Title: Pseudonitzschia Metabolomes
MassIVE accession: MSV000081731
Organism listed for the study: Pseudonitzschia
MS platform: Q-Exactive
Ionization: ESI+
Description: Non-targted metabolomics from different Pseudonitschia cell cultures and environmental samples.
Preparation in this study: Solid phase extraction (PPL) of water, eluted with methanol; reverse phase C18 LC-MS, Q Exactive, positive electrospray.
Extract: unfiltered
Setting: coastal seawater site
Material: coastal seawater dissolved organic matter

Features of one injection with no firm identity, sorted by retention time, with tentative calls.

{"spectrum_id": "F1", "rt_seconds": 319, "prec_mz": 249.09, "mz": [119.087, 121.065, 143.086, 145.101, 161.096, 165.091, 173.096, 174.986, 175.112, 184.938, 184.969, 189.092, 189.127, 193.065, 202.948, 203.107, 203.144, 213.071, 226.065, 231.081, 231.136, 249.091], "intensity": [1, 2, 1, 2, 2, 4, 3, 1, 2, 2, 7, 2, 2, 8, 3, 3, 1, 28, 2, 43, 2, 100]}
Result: By mass alone: 145.101 C11H13+. No confident formula. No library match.

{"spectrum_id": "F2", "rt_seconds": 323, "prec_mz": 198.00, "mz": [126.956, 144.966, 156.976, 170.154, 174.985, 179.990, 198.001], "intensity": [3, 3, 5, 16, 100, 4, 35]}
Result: Likely inorganic or metal-containing ion.

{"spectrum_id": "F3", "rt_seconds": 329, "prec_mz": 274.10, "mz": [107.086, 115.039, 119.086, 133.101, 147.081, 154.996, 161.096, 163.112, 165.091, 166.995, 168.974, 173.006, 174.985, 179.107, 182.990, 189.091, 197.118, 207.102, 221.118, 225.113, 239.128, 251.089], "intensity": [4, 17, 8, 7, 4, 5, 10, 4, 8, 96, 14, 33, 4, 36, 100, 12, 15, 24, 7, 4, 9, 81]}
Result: By mass alone: 133.101 C10H13+, 119.086 C9H11+, 115.039 C5H7O3+. No confident formula. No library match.

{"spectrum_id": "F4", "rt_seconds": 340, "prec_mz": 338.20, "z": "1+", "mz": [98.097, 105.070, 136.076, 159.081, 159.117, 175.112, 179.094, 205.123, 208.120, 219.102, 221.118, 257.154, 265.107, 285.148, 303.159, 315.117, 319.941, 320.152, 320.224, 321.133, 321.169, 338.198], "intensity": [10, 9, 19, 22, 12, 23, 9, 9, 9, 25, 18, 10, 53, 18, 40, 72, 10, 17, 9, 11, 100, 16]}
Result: By mass alone: 159.117 C12H15+, 136.076 C8H10NO+, 105.070 C8H9+, 98.097 C6H12N+. No confident formula. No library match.

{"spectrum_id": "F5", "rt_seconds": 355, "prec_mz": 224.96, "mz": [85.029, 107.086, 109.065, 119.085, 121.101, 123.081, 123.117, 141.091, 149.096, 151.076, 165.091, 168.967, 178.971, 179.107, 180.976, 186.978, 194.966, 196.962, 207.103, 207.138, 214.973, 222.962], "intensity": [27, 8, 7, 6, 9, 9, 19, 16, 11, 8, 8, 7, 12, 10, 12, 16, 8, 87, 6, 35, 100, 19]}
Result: Likely inorganic or metal-containing ion. A better scan would help confirm this.

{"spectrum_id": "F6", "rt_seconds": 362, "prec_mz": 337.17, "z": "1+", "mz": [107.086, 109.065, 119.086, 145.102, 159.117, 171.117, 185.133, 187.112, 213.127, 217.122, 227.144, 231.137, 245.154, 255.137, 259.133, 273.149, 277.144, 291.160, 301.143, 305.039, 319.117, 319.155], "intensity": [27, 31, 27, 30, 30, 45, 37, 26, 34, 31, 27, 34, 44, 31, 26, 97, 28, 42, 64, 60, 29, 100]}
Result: Reads as calcium adduct ion (CaC14H32NO3Cl+).

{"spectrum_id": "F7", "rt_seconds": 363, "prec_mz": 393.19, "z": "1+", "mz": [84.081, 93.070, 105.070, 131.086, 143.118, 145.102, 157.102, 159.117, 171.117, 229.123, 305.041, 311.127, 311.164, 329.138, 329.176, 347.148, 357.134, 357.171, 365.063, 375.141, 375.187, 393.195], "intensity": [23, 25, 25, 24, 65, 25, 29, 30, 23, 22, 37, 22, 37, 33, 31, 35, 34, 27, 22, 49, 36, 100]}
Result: By mass alone: 171.117 C13H15+, 159.117 C12H15+, 157.102 C12H13+, 145.102 C11H13+, 143.118 C7H15N2O+, 131.086 C10H11+, 105.070 C8H9+, 93.070 C7H9+, 84.081 C5H10N+. No confident formula. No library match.

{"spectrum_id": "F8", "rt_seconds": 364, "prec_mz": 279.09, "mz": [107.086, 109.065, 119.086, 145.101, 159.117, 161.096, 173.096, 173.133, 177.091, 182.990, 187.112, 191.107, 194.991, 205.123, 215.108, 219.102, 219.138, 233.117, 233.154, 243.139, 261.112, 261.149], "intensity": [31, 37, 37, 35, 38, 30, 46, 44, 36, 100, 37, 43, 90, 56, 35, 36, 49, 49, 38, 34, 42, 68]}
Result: By mass alone: 159.117 C12H15+, 145.101 C11H13+, 119.086 C9H11+, 109.065 C7H9O+, 107.086 C8H11+. No confident formula. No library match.

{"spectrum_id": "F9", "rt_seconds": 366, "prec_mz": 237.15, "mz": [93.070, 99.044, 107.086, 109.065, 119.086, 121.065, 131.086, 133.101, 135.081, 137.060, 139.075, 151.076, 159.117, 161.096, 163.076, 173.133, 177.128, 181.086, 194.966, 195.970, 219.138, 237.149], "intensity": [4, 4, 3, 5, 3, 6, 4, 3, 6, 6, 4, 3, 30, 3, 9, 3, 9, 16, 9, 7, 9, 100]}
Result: By mass alone: 173.133 C13H17+, 159.117 C12H15+, 133.101 C10H13+, 131.086 C10H11+, 121.065 C8H9O+, 119.086 C9H11+, 109.065 C7H9O+, 107.086 C8H11+, 99.044 C5H7O2+, 93.070 C7H9+. No confident formula. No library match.

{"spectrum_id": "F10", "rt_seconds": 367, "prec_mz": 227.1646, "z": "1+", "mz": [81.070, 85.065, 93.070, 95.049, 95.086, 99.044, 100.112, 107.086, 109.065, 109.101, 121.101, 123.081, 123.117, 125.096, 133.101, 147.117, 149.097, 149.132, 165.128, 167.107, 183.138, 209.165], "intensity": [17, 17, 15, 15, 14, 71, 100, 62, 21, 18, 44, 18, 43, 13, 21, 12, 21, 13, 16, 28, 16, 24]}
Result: By mass alone: 149.132 C11H17+, 125.096 C8H13O+, 123.117 C9H15+, 123.081 C8H11O+, 121.101 C9H13+, 109.101 C8H13+, 109.065 C7H9O+, 107.086 C8H11+, 99.044 C5H7O2+, 95.086 C7H11+, 95.049 C6H7O+, 93.070 C7H9+, 85.065 C5H9O+, 81.070 C6H9+. No confident formula. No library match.

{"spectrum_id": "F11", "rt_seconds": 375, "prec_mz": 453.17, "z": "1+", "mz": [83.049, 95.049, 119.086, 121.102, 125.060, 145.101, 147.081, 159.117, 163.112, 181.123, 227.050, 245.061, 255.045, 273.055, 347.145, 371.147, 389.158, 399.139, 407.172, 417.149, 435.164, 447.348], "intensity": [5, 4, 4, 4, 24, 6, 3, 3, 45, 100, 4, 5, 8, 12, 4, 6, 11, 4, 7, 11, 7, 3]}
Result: By mass alone: 163.112 C11H15O+, 145.101 C11H13+, 125.060 C7H9O2+, 83.049 C5H7O+. No confident formula. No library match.

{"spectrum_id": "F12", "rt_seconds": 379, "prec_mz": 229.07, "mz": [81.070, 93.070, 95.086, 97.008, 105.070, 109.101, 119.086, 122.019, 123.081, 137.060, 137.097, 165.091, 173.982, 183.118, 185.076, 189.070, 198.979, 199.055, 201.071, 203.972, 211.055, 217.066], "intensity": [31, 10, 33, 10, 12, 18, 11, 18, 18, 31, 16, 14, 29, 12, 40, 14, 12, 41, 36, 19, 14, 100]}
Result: By mass alone: 123.081 C8H11O+, 105.070 C8H9+, 95.086 C7H11+, 93.070 C7H9+, 81.070 C6H9+. No confident formula. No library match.

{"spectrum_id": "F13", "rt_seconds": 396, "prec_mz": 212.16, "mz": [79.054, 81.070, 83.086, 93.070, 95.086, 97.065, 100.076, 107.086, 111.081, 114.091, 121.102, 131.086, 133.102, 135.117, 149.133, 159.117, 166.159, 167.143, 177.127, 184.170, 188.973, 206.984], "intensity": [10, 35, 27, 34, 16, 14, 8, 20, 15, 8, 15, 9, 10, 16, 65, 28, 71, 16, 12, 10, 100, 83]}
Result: No confident formula. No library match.

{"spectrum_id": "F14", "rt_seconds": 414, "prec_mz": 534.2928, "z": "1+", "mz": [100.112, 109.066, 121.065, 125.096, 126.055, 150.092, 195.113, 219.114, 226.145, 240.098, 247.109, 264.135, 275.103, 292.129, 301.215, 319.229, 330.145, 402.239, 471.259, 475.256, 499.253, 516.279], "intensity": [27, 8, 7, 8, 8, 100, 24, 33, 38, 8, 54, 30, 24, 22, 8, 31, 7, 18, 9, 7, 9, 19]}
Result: By mass alone: 150.092 C9H12NO+, 126.055 C6H8NO2+, 125.096 C8H13O+, 121.065 C8H9O+, 109.066 C7H9O+, 100.112 C6H14N+. No confident formula. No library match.

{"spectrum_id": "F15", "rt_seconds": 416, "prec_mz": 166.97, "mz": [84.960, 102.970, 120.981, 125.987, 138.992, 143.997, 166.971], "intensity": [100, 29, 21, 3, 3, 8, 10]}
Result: Likely inorganic or metal-containing ion.

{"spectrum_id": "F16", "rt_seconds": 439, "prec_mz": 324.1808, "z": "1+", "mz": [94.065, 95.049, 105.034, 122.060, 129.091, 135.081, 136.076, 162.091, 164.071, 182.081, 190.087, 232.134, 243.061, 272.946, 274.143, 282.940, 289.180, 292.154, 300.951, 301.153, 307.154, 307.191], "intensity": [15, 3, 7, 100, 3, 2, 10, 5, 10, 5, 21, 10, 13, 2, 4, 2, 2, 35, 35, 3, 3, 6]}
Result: By mass alone: 136.076 C8H10NO+, 122.060 C7H8NO+, 94.065 C6H8N+. No confident formula. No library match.

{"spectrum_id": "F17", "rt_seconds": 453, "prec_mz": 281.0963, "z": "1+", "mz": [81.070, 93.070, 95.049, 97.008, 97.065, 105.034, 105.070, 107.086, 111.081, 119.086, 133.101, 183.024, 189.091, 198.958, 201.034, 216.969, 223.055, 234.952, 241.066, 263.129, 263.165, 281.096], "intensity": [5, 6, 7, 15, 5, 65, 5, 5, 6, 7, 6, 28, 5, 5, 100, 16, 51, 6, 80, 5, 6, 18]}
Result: By mass alone: 133.101 C10H13+, 119.086 C9H11+, 111.081 C7H11O+, 95.049 C6H7O+, 93.070 C7H9+. No confident formula. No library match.

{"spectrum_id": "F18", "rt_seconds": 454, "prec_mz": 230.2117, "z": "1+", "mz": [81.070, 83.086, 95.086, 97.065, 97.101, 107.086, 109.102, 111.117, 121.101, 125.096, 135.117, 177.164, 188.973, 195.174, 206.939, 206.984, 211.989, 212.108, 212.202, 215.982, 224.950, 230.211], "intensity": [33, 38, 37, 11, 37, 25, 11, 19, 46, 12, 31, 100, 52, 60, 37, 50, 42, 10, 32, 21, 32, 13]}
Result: By mass alone: 111.117 C8H15+, 97.101 C7H13+, 83.086 C6H11+. No confident formula. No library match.

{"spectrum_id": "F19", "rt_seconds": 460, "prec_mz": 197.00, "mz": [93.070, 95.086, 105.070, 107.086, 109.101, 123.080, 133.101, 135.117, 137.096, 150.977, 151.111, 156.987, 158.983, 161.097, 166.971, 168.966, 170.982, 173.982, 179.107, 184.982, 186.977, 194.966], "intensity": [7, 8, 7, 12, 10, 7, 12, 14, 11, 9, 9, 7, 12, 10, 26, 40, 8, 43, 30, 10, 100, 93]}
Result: No confident formula. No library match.

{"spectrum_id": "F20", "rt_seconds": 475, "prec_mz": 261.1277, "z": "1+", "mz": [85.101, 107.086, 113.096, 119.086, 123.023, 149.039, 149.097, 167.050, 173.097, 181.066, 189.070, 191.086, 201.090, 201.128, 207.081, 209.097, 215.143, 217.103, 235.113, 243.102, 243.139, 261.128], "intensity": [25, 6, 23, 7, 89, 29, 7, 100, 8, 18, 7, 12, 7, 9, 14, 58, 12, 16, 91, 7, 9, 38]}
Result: By mass alone: 113.096 C7H13O+, 107.086 C8H11+, 85.101 C6H13+. No confident formula. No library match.

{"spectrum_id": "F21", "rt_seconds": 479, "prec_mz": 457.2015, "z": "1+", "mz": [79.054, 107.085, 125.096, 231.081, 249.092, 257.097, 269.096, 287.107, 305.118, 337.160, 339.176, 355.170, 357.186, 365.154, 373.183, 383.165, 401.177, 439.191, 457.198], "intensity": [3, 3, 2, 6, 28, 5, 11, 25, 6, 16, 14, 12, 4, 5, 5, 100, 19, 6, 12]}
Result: No confident formula. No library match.

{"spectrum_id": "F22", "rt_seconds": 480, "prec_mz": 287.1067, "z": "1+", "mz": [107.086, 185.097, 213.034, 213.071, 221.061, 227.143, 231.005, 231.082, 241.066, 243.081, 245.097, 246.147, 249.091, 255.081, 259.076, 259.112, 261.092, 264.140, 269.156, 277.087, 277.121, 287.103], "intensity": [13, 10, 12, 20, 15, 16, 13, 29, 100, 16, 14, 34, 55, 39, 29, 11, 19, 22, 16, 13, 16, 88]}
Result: By mass alone: 107.086 C8H11+. No confident formula. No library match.
